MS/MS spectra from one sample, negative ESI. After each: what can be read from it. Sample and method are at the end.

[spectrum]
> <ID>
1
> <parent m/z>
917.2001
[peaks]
[109.0296,63] C6H5O2-
[135.0454,58] C8H7O2-
[149.0247,55] C8H5O3-
[161.0247,79] C9H5O3-
[165.0196,58] C8H5O4-
[167.0351,66] C8H7O4-
[193.0144,62] C9H5O5-
[267.0301,100]
[285.0405,97] C15H9O6-
[609.1262,63] C30H25O14-
-> Best ion formula, uncertain: C41H41O24-. Confidence 0.80. Collision energy 27.5.

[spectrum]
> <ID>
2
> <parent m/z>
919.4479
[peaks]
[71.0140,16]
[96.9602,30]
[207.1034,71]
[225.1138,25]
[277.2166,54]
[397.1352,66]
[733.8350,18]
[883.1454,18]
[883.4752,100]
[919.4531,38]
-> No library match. No formula scored well. Small ions: 71.0140 C3H3O2-. Collision energy 27.5.

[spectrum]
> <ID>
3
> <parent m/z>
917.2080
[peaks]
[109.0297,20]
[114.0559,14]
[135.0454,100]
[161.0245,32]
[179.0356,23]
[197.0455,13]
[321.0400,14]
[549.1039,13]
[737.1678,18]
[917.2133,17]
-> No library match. No formula scored well. Small ions: 114.0559 C5H8NO2-, 109.0297 C6H5O2-. Collision energy 27.5.
